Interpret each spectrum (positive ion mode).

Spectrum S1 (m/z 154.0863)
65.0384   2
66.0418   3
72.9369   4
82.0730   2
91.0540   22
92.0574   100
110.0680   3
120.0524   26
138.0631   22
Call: The ion is C8H12NO2+. Some main peaks are unassigned, so the spectrum may be mixed. Observed at 59 s.

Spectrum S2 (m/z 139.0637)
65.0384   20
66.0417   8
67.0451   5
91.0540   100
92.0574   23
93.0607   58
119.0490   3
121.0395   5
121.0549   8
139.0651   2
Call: Low-mass fragments fit 91.0540 C7H7+, 65.0384 C5H5+. Formula: undetermined. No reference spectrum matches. Observed at 59 s.

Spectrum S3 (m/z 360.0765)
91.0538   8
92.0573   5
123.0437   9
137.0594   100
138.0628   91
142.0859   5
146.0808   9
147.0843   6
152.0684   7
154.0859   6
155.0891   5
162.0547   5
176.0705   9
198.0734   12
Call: Low-mass fragments fit 154.0859 C8H12NO2+, 146.0808 C6H12NO3+, 142.0859 C7H12NO2+, 123.0437 C7H7O2+, 91.0538 C7H7+. Formula: undetermined. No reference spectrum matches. Observed at 60 s.

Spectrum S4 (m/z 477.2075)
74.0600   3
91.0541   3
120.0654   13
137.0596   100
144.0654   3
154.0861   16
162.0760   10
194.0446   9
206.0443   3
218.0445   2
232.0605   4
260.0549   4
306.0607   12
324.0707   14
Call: Low-mass fragments fit 162.0760 C6H12NO4+, 154.0861 C8H12NO2+, 137.0596 C8H9O2+, 120.0654 C4H10NO3+. Formula: undetermined. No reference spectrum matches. Observed at 60 s.

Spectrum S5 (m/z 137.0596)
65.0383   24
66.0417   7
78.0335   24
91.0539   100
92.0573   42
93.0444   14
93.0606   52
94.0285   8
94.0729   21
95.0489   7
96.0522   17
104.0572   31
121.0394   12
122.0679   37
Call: Ion C8H9O2+, likely [M+H]+ of C8H8O2; structure open. Some main peaks are unassigned, so the spectrum may be mixed. Observed at 60 s.

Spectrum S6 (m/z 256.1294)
56.0494   9 <C3H6N+>
57.0334   6 <C3H5O+>
69.0333   8 <C4H5O+>
81.0446   4 <C4H5N2+>
83.0602   26 <C4H7N2+>
85.0282   13 <C4H5O2+>
86.0598   16 <C4H8NO+>
97.0758   10 <C5H9N2+>
101.0231   4
109.0759   8 <C6H9N2+>
114.0548   44 <C5H8NO2+>
127.0501   20 <C5H7N2O2+>
127.0865   15 <C6H11N2O+>
155.0813   100 <C7H11N2O2+>
Call: Ion C11H18N3O4+, likely [M+H]+ of C11H17N3O4; structure open. Likely class: Carboxylic acids and derivatives. (p = 0.81). Observed at 61 s.

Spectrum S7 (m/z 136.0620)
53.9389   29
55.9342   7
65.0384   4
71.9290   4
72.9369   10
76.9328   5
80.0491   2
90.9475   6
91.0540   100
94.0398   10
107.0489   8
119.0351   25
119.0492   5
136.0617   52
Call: The ion is C5H6N5+. Some main peaks are unassigned, so the spectrum may be mixed. Observed at 61 s.

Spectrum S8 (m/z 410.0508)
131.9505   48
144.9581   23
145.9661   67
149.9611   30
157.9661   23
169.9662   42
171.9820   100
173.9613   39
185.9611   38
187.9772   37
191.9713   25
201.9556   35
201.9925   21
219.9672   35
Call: Reads as inorganic or metal-containing ion. (p = 0.80). Observed at 61 s.

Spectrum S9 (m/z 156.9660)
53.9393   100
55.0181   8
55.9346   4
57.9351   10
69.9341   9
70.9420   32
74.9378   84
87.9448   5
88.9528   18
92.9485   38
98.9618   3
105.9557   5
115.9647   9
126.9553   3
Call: Reads as inorganic or metal-containing ion. (p = 0.80). Observed at 64 s.

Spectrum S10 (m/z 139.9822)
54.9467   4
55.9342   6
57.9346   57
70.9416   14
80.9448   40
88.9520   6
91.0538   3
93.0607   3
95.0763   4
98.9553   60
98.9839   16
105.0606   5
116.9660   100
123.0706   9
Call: Reads as inorganic or metal-containing ion. (p = 0.80). Observed at 66 s.

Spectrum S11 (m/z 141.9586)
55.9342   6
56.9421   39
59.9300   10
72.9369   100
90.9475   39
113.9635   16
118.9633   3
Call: Reads as inorganic or metal-containing ion. (p = 0.80). Observed at 67 s.

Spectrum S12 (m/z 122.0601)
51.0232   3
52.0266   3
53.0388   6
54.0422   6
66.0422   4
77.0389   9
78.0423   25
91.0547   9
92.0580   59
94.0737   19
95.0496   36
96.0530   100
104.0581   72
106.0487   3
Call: Best ion formula, uncertain: C7H8NO+. Some main peaks are unassigned, so the spectrum may be mixed. Observed at 68 s.

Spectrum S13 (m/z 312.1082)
61.0280   4
69.0332   11 <C4H5O+>
85.0280   19 <C4H5O2+>
101.9117   4
122.0604   6 <C7H8NO+>
132.0448   5 <C8H6NO+>
136.0762   4 <C8H10NO+>
150.0548   100 <C8H8NO2+>
164.0705   77 <C9H10NO2+>
291.1465   4
Call: Ion C14H18NO7+, likely [M+H]+ of C14H17NO7; structure open. (p = 0.87). Observed at 70 s.

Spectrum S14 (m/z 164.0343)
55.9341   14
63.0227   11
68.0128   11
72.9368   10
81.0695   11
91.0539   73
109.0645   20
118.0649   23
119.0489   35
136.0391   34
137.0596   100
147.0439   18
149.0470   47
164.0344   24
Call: Best ion formula, uncertain: C8H6NO3+. Another ion of the same compound would help confirm this. Observed at 70 s.

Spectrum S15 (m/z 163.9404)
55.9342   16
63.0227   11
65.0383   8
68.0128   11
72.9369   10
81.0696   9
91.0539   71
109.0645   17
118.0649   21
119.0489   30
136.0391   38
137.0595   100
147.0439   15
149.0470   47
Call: Reads as inorganic or metal-containing ion. A better scan would help confirm this. (p = 0.78). Observed at 70 s.

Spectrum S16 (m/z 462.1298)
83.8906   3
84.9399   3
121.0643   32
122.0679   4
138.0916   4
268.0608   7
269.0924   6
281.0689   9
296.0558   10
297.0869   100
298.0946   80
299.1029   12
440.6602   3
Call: Candidate ion formulas, none certain: C24H20N3O7+, score 0.62. If right, neutral C24H19N3O7, [M+H]+. If C24H20N3O7+: peaks explained: 299.1029 C16H15N2O4+, 297.0869 C16H13N2O4+, 296.0558 C16H10NO5+, 269.0924 C15H13N2O3+, 268.0608 C15H10NO4+, 121.0643 C8H9O+. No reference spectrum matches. Observed at 71 s.

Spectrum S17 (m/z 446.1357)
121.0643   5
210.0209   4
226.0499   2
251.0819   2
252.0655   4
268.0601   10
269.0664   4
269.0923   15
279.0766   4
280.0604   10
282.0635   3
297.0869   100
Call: Candidate ion formulas, none certain: C19H25N3NaO6S+, score 0.29. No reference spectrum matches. Observed at 71 s.

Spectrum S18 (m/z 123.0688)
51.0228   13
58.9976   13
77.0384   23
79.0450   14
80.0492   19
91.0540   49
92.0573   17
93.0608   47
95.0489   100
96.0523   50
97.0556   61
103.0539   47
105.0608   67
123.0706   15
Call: Low-mass fragments fit 95.0489 C6H7O+, 91.0540 C7H7+, 80.0492 C5H6N+, 77.0384 C6H5+, 51.0228 C4H3+. Formula: undetermined. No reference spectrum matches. Observed at 72 s.

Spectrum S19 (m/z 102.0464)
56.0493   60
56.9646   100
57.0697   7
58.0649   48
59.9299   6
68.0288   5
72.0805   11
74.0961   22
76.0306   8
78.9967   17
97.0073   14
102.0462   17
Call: Formula: undetermined. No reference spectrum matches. Observed at 72 s.

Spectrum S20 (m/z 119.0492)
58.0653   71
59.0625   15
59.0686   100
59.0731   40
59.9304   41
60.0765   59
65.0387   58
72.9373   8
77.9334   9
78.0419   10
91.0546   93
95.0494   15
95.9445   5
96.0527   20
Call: The ion is C8H7O+. Some main peaks are unassigned, so the spectrum may be mixed. Observed at 72 s.

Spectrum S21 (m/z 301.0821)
123.0440   60 <C7H7O2+>
135.0439   20 <C8H7O2+>
148.0394   21 <C8H6NO2+>
152.0703   25
162.0548   19 <C9H8NO2+>
175.0632   20 <C10H9NO2+•>
188.0705   25 <C11H10NO2+>
228.1028   19
238.0863   32
256.0974   48
257.0923   100 <C14H13N2O3+ (CO2 lost)>
266.0821   37
272.0926   25
284.0922   55
Call: Best ion formula, uncertain: C15H13N2O5+. (p = 0.69). Observed at 73 s.
Candidates for C15H12N2O5 [M+H]+, with the chance of each: CN(C)c1ccc2nc3c(C(=O)O)cc(=O)c(O)c-3oc2c1, p=40%; something else, p=60%

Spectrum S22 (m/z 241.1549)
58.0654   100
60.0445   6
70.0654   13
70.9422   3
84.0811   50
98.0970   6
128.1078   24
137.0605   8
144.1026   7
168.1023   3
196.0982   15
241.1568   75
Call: Low-mass fragments fit 84.0811 C5H10N+, 70.0654 C4H8N+, 60.0445 C2H6NO+, 58.0654 C3H8N+. Candidate ion formulas, none certain: C12H21N2O3+, score 0.40. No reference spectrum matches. Observed at 73 s.

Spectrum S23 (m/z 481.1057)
84.0441   63 <C4H6NO+>
122.0269   45 <C3H8NO2S+>
130.0496   29 <C5H8NO3+>
153.0657   24 <C7H9N2O2+>
154.0496   11 <C7H8NO3+>
171.0766   60 <C7H11N2O3+>
177.9993   17 <C5H8NO2S2+>
181.0610   31 <C8H9N2O3+>
184.0606   56 <C8H10NO4+>
199.0713   48 <C8H11N2O4+>
231.0438   100
233.0594   23
251.0698   57
265.0321   18 <C4H13N2O9S+>
Call: Ion C16H25N4O9S2+, likely [M+H]+ of C16H24N4O9S2; structure open. Likely class: Carboxylic acids and derivatives. (p = 0.72). Observed at 75 s.

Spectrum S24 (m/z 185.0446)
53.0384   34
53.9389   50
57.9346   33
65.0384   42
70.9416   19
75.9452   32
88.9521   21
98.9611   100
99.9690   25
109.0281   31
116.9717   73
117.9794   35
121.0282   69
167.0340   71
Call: Precursor loses H2O to 167.0340, CH2O2 + H2O to 121.0282. Low-mass fragments fit 109.0281 C6H5O2+, 65.0384 C5H5+, 53.0384 C4H5+. Formula: undetermined. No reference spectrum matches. Observed at 77 s.

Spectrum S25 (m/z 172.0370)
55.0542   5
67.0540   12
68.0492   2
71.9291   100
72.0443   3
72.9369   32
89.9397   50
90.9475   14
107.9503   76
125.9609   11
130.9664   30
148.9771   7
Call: The ion is C8H7NNaO2+. Another ion of the same compound would help confirm this. Some main peaks are unassigned, so the spectrum may be mixed. Observed at 79 s.

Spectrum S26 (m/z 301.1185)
123.0439   100 <C7H7O2+>
150.0544   12 <C8H8NO2+>
162.0545   27 <C9H8NO2+>
202.0873   8
210.0918   14 <C14H12NO+ (C2H5NO3 lost)>
214.0858   8 <C13H12NO2+ (C3H5NO2 lost)>
226.0865   11 <C14H12NO2+ (C2H5NO2 lost)>
228.1030   14
238.0867   19 <C15H12NO2+ (CH5NO2 lost)>
254.0818   10
256.0970   41 <C15H14NO3+ (CH3NO lost)>
266.0806   14 <C16H12NO3+ (H2O + NH3 lost)>
272.0921   21 <C15H14NO4+ (CH3N lost)>
284.0923   32 <C16H14NO4+ (NH3 lost)>
Call: Best ion formula, uncertain: C16H17N2O4+. (p = 0.73). Observed at 80 s.
Candidates for C16H16N2O4 [M+H]+, with the chance of each: O=CNc1c(O)ccc2c1CNCC2c1ccc(O)c(O)c1, p=7%; NC(=Cc1cccc(O)c1O)C(N)=Cc1cccc(O)c1O, p=4%; O=C(O)C1CC(C=CN2CCc3cc(O)c(O)cc32)=CC=N1, p=4%; NC(=Cc1ccc(O)cc1O)C(N)=Cc1ccc(O)cc1O, p=4%; something else, p=81%

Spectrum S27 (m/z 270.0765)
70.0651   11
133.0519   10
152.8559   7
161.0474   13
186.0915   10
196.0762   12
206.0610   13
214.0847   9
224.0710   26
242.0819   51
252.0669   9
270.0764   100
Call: Ion C15H12NO4+, likely [M+H]+ of C15H11NO4; structure open. Observed at 81 s.

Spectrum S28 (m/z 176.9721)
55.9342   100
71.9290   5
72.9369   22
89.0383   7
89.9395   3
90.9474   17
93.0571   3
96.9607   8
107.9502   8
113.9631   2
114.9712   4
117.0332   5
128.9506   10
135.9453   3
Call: Reads as inorganic or metal-containing ion. (p = 0.80). Observed at 81 s.

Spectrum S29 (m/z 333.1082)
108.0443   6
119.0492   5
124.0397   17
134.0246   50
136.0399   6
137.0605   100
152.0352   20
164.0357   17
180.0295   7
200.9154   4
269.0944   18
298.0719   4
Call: The ion is C16H17N2O6+. Another ion of the same compound would help confirm this. Observed at 81 s.

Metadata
Species: Piper
Acquired on: Orbitrap ID-X
Preparation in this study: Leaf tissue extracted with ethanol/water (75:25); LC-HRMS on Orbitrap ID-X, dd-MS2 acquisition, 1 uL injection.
Extract: ethanol/water 75:25
Method: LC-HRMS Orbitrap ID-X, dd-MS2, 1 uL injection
Material: leaf
Study: Piper Plants LC-HRMS Screening
Keywords: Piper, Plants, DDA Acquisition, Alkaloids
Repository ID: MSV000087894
